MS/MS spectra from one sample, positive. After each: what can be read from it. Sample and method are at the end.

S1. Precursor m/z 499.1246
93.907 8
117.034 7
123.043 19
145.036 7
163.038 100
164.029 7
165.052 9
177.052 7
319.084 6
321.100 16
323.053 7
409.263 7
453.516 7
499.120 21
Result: Best ion formula, uncertain: C25H23O11+. (p = 0.88). RT 2.9 min.
Annotated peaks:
  117.034 = C8H5O+
  123.043 = C7H7O2+
  163.038 = C9H7O3+
  319.084 = C16H15O7+
  323.053 = C18H11O6+
  499.120 = C25H23O11+ (precursor)

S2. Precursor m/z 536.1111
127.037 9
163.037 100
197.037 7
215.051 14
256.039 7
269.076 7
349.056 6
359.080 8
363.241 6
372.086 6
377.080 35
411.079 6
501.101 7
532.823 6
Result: No confident formula. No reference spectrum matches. RT 3.0 min.

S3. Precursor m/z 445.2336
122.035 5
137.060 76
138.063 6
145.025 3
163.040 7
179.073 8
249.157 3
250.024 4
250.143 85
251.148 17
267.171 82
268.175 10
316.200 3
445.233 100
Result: Tentatively JBIR-94, COc1cc(CCC(=O)NCCCCNC(=O)CCc2ccc(O)c(OC)c2)ccc1O (C24H32N2O6, [M+H]+). Class: Phenols. (p = 0.65). RT 3.1 min.
Annotated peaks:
  137.060 = C8H9O2+
  163.040 = C9H7O3+
  250.143 = C14H20NO3+
  267.171 = C14H23N2O3+
  445.233 = C24H33N2O6+ (precursor)
Possible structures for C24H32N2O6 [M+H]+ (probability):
  JBIR-94, COc1cc(CCC(=O)NCCCCNC(=O)CCc2ccc(O)c(OC)c2)ccc1O, p=0.65
  other, p=0.35

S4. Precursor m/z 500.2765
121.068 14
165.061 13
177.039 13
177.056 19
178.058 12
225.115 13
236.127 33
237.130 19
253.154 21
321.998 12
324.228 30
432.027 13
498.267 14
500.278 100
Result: Best ion formula, uncertain: C27H38N3O6+. RT 2.8 min.

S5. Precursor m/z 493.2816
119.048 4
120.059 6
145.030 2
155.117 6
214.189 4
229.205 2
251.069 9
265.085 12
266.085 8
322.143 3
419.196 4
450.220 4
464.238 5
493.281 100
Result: [M+H]+ of C28H36N4O4; a weak lead is O=C1C2c3cc(ccc3OC2c2ccc(O)cc2)C2CC(O)=NCCCN1CCCCNCCCN2 or something close to it. This scan alone may not settle the call. (p = 0.51). RT 2.4 min.
Annotated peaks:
  145.030 = C9H5O2+
  322.143 = C20H20NO3+
  419.196 = C25H27N2O4+ loss of C3H10N2
  493.281 = C28H37N4O4+ (precursor)
Possible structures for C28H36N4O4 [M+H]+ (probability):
  O=C1C2c3cc(ccc3OC2c2ccc(O)cc2)C2CC(O)=NCCCN1CCCCNCCCN2, p=0.34
  O=C1CC2NCCCNCCCCN(CCCN1)C(=O)C1c3c(cccc32)OC1c1ccc(O)cc1, p=0.10
  O=C1CC2NCCCNCCCCN(CCCN1)C(=O)C=Cc1ccc(O)c(c1)Oc1ccc2cc1, p=0.05
  other, p=0.51

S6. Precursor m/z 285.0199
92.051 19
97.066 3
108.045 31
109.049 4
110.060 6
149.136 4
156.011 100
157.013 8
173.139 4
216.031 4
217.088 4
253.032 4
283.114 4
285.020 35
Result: Likely Sulfachloropyridazine, Nc1ccc(S(=O)(=O)Nc2ccc(Cl)nn2)cc1 (C10H9ClN4O2S, [M+H]+). Class: Benzene and substituted derivatives. (p = 0.87). RT 2.5 min.
Annotated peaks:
  108.045 = C6H6NO+
  110.060 = C6H8NO+
  156.011 = C6H6NO2S+ from *S(=O)(=O)c1ccc(N)cc1
  285.020 = C10H10ClN4O2S+ (precursor)
Possible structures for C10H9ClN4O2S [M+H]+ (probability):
  Sulfachloropyridazine, Nc1ccc(S(=O)(=O)Nc2ccc(Cl)nn2)cc1, p=0.87
  Sulfaclozine, Nc1ccc(S(=O)(=O)Nc2cncc(Cl)n2)cc1, p=0.04
  other, p=0.09

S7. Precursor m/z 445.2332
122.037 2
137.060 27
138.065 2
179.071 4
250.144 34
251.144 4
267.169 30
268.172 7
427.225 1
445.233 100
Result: Tentatively JBIR-94, COc1cc(CCC(=O)NCCCCNC(=O)CCc2ccc(O)c(OC)c2)ccc1O (C24H32N2O6, [M+H]+). Class: Phenols. (p = 0.66). RT 3.1 min.
Annotated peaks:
  137.060 = C8H9O2+
  179.071 = C10H11O3+
  250.144 = C14H20NO3+
  251.144 = C18H19O+
  267.169 = C14H23N2O3+
  445.233 = C24H33N2O6+ (precursor)
Possible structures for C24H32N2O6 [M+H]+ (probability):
  JBIR-94, COc1cc(CCC(=O)NCCCCNC(=O)CCc2ccc(O)c(OC)c2)ccc1O, p=0.66
  other, p=0.34

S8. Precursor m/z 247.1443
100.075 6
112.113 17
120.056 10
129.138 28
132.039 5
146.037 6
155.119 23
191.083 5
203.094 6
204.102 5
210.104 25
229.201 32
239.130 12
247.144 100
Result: Best ion formula, uncertain: C14H19N2O2+. This scan alone may not settle the call. RT 2.5 min.

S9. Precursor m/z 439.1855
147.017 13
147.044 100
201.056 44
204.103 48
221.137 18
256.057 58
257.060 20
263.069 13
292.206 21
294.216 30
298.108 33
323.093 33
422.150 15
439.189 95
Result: Best ion formula, uncertain: C24H27N2O6+. This scan alone may not settle the call. (p = 0.74). RT 2.7 min.
Annotated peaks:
  147.044 = C9H7O2+
  201.056 = C12H9O3+
  204.103 = C12H14NO2+
  263.069 = C17H11O3+
  292.206 = C21H26N+
  298.108 = C17H16NO4+
  323.093 = C19H15O5+
  439.189 = C24H27N2O6+ (precursor)

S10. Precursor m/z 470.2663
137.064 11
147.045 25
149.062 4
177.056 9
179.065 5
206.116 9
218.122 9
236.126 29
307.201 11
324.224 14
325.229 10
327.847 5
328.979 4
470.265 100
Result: C26H36N3O5+; most likely C26H35N3O5 as [M+H]+. No structure assigned. This scan alone may not settle the call. (p = 0.72). RT 2.7 min.
Annotated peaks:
  147.045 = C9H7O2+
  177.056 = C10H9O3+
  236.126 = C13H18NO3+
  307.201 = C17H27N2O3+
  325.229 = C21H29N2O+
  470.265 = C26H36N3O5+ (precursor)

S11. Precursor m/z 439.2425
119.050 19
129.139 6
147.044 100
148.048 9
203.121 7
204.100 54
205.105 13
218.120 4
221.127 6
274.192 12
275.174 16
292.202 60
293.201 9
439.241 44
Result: [M+H]+ of C25H31N3O4; a weak lead is Dicoumaroyl Spermidine, O=C(C=Cc1ccc(O)cc1)NCCCCNCCCNC(=O)C=Cc1ccc(O)cc1 or something close to it. What was isolated is the M+1 isotope of that ion. (p = 0.57). RT 2.8 min.

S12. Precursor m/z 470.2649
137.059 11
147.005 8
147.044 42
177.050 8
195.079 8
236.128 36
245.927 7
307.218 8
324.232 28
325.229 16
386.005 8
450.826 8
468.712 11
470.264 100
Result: C26H36N3O5+; most likely C26H35N3O5 as [M+H]+. No structure assigned. This scan alone may not settle the call. (p = 0.71). RT 2.7 min.
Annotated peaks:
  147.044 = C9H7O2+
  177.050 = C5H9N2O5+
  236.128 = C13H18NO3+
  307.218 = C21H27N2+
  324.232 = C22H30NO+
  325.229 = C21H29N2O+
  470.264 = C26H36N3O5+ (precursor)

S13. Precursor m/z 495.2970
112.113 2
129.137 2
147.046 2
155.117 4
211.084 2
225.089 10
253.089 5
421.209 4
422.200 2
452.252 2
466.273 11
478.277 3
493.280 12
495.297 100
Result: C28H39N4O4+; most likely C28H38N4O4 as [M+H]+. No structure assigned. (p = 0.90). RT 2.3 min.
Annotated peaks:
  112.113 = C7H14N+
  225.089 = C10H13N2O4+
  452.252 = C26H34N3O4+ loss of C2H5N
  466.273 = C27H36N3O4+ loss of CH3N
  495.297 = C28H39N4O4+ (precursor)
Possible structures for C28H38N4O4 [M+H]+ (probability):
  O=C1CC(c2ccc(O)cc2)NCCCNCCCCN(C(=O)C=Cc2ccc(O)cc2)CCCN1, p=0.09
  O=C1CC2NCCCNCCCCN(CCCN1)C(=O)CCc1ccc(O)c(c1)Oc1ccc2cc1 (in silico), p=0.09
  other, p=0.82

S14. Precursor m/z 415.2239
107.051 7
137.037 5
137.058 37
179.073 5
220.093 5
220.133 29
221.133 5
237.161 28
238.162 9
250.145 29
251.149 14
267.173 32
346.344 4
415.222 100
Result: C23H31N2O5+; most likely C23H30N2O5 as [M+H]+. No structure assigned. (p = 0.94). RT 3.0 min.
Annotated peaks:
  220.133 = C13H18NO2+
  221.133 = C17H17+
  237.161 = C13H21N2O2+
  250.145 = C14H20NO3+
  415.222 = C23H31N2O5+ (precursor)
Possible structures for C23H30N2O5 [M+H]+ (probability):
  COc1cc(CCC(=O)NCCCCNC(=O)CCc2ccc(O)cc2)ccc1O (in silico), p=0.19
  other, p=0.81

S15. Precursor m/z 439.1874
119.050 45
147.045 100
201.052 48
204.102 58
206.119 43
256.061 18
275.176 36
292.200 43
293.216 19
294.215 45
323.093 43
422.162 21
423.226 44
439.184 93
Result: Best ion formula, uncertain: C24H27N2O6+. This scan alone may not settle the call. (p = 0.74). RT 2.7 min.
Annotated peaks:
  119.050 = C8H7O+
  147.045 = C9H7O2+
  201.052 = C7H9N2O5+
  204.102 = C12H14NO2+
  206.119 = C12H16NO2+
  256.061 = C14H10NO4+
  275.176 = C16H23N2O2+
  323.093 = C19H15O5+
  422.162 = C24H24NO6+ loss of NH3
  439.184 = C24H27N2O6+ (precursor)

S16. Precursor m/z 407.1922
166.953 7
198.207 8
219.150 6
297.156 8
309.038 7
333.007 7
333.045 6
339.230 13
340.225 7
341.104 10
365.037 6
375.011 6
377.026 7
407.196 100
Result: Best ion formula, uncertain: C22H28N2NaO4+. Another ion of the same compound would help confirm this. RT 3.0 min.

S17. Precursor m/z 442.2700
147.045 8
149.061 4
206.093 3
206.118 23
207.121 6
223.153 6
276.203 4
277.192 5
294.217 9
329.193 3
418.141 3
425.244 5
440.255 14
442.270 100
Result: Best ion formula, uncertain: C25H36N3O4+. (p = 0.55). RT 2.6 min.
Annotated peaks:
  147.045 = C9H7O2+
  149.061 = C9H9O2+
  206.093 = C10H12N3O2+
  206.118 = C12H16NO2+
  277.192 = C16H25N2O2+
  294.217 = C16H28N3O2+
  425.244 = C25H33N2O4+ loss of NH3
  442.270 = C25H36N3O4+ (precursor)

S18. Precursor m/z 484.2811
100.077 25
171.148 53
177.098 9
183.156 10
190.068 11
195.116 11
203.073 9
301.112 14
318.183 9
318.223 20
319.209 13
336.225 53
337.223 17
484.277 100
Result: C27H38N3O5+; most likely C27H37N3O5 as [M+H]+. No structure assigned. (p = 0.74). RT 3.1 min.
Annotated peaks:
  100.077 = C5H10NO+
  171.148 = C9H19N2O+
  195.116 = C15H15+
  318.183 = C17H24N3O3+
  318.223 = C23H28N+
  484.277 = C27H38N3O5+ (precursor)
Possible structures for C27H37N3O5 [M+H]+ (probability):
  CC(=O)NCCCCN(CCCNC(=O)CCc1ccc(O)cc1)C(=O)CCc1ccc(O)cc1, p=0.39
  O=C(CO)NCCCCN(CCCNC(=O)CCc1ccccc1)C(=O)CCc1ccc(O)cc1 (in silico), p=0.03
  other, p=0.58

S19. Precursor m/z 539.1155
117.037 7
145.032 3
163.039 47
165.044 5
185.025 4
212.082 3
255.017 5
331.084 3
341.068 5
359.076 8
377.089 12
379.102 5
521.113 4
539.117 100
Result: [M+Na]+ of C25H24O12; a weak lead is Cynarin, O=C(C=Cc1ccc(O)c(O)c1)OC1CC(OC(=O)C=Cc2ccc(O)c(O)c2)(C(=O)O)CC(O)C1O or something close to it. (p = 0.56). RT 2.9 min.
Annotated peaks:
  163.039 = C9H7O3+
  331.084 = C17H15O7+
  377.089 = C18H17O9+
Possible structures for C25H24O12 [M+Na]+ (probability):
  Cynarin, O=C(C=Cc1ccc(O)c(O)c1)OC1CC(OC(=O)C=Cc2ccc(O)c(O)c2)(C(=O)O)CC(O)C1O, p=0.14
  O=C(C=Cc1ccc(O)c(O)c1)OC1CC(O)(C(=O)O)CC(O)C1OC(=O)C=Cc1cc(O)cc(O)c1, p=0.08
  Isochlorogenic acid A, O=C(C=Cc1ccc(O)c(O)c1)OC1CC(O)(C(=O)O)CC(OC(=O)C=Cc2ccc(O)c(O)c2)C1O, p=0.07
  3,4-di-O-caffeoylquinic acid, O=C(C=Cc1ccc(O)c(O)c1)OC1CC(O)(C(=O)O)CC(O)C1OC(=O)C=Cc1ccc(O)c(O)c1, p=0.06
  other, p=0.65

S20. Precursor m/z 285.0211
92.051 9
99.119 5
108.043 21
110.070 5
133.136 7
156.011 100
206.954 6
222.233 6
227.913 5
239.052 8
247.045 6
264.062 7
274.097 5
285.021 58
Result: Tentatively Sulfachloropyridazine, Nc1ccc(S(=O)(=O)Nc2ccc(Cl)nn2)cc1 (C10H9ClN4O2S, [M+H]+). (p = 0.56). RT 2.5 min.
Annotated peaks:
  92.051 = C6H6N+
  110.070 = C5H8N3+
  156.011 = C6H6NO2S+
  285.021 = C10H10ClN4O2S+ (precursor)
Possible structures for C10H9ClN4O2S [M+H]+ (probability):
  Sulfachloropyridazine, Nc1ccc(S(=O)(=O)Nc2ccc(Cl)nn2)cc1, p=0.56
  Sulfaclozine, Nc1ccc(S(=O)(=O)Nc2cncc(Cl)n2)cc1, p=0.37
  sulfachlorpyrazine, Nc1ccc(S(=O)(=O)Nc2cnc(Cl)cn2)cc1, p=0.03
  other, p=0.04

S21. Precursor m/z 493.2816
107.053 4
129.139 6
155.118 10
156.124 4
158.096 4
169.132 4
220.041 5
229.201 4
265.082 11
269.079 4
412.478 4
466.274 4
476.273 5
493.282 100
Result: Ion formula C28H37N4O4+; adduct and structure open. This scan alone may not settle the call. (p = 0.94). RT 2.4 min.
Annotated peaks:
  129.139 = C7H17N2+
  155.118 = C8H15N2O+
  158.096 = C11H12N+
  493.282 = C28H37N4O4+ (precursor)

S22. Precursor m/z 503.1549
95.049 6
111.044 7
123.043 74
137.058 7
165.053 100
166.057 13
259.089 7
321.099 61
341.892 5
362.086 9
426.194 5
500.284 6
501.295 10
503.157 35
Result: Best ion formula, uncertain: C25H27O11+. This scan alone may not settle the call. (p = 0.77). RT 2.8 min.
Annotated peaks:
  95.049 = C6H7O+
  111.044 = C6H7O2+
  123.043 = C7H7O2+
  321.099 = C16H17O7+
  503.157 = C25H27O11+ (precursor)

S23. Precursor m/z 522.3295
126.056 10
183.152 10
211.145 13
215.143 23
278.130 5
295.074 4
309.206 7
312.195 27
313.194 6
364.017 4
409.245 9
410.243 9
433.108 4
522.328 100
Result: C26H44N5O6+; most likely C26H43N5O6 as [M+H]+. No structure assigned. This scan alone may not settle the call. (p = 0.92). RT 2.5 min.
Annotated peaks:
  126.056 = C6H8NO2+
  211.145 = C11H19N2O2+
  215.143 = C15H19O+
  278.130 = C17H16N3O+
  309.206 = C18H29O4+
  312.195 = C20H26NO2+
  409.245 = C20H33N4O5+
  522.328 = C26H44N5O6+ (precursor)
Possible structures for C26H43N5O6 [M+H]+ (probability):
  CCC(C)C(N)C(=O)N1CCCC1C(=O)N1CCCC1C(=O)N1CCCC1C(=O)NC(C(=O)O)C(C)C (in silico), p=0.08
  CC(C)CC(N)C(=O)N1CCCC1C(=O)N1CCCC1C(=O)N1CCCC1C(=O)NC(C(=O)O)C(C)C (in silico), p=0.07
  other, p=0.85

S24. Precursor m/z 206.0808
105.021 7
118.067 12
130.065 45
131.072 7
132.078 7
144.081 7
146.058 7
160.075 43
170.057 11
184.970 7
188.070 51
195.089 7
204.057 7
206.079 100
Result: Precursor loses H2O to 188.070, CH2O2 to 160.075. Formula candidates: C11H12NO3+, score 0.97. The first would be C11H11NO3 as [M+H]+. Assuming C11H12NO3+: fragments: 188.070 C11H10NO2+, 160.075 C10H10NO+, 144.081 C10H10N+, 130.065 C9H8N+. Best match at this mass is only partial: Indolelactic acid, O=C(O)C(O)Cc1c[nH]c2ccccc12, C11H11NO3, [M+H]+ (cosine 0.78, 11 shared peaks). RT 2.6 min.

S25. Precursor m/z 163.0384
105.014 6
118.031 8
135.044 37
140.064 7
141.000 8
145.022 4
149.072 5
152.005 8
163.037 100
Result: Precursor loses CO to 135.044. Formula candidates: C9H7O3+, score 0.24. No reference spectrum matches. RT 2.9 min.

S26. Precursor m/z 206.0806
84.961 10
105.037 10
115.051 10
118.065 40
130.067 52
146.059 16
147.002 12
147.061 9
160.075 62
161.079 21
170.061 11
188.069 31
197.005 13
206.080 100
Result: Ion formula C11H12NO3+; adduct and structure open. This scan alone may not settle the call. RT 2.6 min.

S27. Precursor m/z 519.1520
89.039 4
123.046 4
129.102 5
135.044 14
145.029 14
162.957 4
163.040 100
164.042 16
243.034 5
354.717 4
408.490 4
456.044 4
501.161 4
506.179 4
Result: Best ion formula, uncertain: C25H27O12+. (p = 0.53). RT 2.8 min.
Annotated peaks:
  135.044 = C8H7O2+
  145.029 = C9H5O2+
  163.040 = C9H7O3+
  243.034 = C6H11O10+

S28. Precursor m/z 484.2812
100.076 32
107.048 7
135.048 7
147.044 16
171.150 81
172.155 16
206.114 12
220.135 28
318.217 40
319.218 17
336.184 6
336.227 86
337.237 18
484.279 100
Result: C27H38N3O5+; most likely C27H37N3O5 as [M+H]+. No structure assigned. (p = 0.75). RT 3.1 min.
Annotated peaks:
  100.076 = C5H10NO+
  147.044 = C9H7O2+
  171.150 = C9H19N2O+
  206.114 = C7H16N3O4+
  220.135 = C13H18NO2+
  318.217 = C18H28N3O2+
  336.227 = C18H30N3O3+
  337.237 = C20H33O4+
  484.279 = C27H38N3O5+ (precursor)
Possible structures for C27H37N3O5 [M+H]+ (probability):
  CC(=O)NCCCCN(CCCNC(=O)CCc1ccc(O)cc1)C(=O)CCc1ccc(O)cc1, p=0.42
  CC(=O)NCCCN(CCCCNC(=O)CCc1ccc(O)cc1)C(=O)CCc1ccc(O)cc1 (in silico), p=0.07
  other, p=0.51

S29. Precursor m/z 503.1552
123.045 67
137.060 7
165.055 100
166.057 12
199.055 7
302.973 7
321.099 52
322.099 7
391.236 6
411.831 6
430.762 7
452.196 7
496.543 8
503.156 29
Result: Best ion formula, uncertain: C25H27O11+. (p = 0.89). RT 2.8 min.
Annotated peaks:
  123.045 = C7H7O2+
  137.060 = C8H9O2+
  165.055 = C9H9O3+
  321.099 = C16H17O7+
  503.156 = C25H27O11+ (precursor)

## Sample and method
Sample origin: Homo sapiens
Instrument: impact
This injection: clinical group: healthy; extract: ethanol-water (9:1); method: C18 reverse phase, ESI positive, Maxis Impact HD; material: feces; time: day 24
Project: Malawi Legume Study
Keywords: Stool, metabolomics
MassIVE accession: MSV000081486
